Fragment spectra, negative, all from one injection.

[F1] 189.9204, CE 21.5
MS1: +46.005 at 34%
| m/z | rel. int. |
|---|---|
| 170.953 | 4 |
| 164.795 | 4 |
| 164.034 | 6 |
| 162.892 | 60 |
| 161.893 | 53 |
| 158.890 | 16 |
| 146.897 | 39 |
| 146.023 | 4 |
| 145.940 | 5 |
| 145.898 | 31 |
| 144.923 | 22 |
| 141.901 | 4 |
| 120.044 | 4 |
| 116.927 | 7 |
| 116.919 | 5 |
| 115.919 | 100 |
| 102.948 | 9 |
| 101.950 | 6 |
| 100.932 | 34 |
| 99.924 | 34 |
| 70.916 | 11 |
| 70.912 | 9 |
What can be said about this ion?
Reads as inorganic or metal-containing ion. It comes off at 20.5 min.

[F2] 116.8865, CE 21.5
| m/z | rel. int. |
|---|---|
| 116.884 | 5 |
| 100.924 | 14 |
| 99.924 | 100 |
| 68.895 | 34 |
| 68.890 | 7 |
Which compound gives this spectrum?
Reads as inorganic or metal-containing ion. The spectrum may be mixed. It comes off at 20.5 min.

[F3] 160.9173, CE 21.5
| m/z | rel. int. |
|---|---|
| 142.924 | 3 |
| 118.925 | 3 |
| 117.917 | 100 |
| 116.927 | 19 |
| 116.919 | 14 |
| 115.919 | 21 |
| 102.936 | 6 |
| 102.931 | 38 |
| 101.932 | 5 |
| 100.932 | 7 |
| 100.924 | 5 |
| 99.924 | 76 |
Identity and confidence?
Reads as inorganic or metal-containing ion. The spectrum may be mixed. It comes off at 20.5 min.

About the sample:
Source: Solanum lycopersicum
Instrument: Thermo Q Exactive Plus Orbitrap
Run details: method: C30 reversed phase, negative mode; material: roots; extract: isopropanol/chloroform/methanol lipid extraction; treatment: hypoxia (48 h waterlogging); strain: Moneymaker; chromatography: Reversed phase; Thermo Accucore C30 (150 x 2.1mm,2.6um)
Data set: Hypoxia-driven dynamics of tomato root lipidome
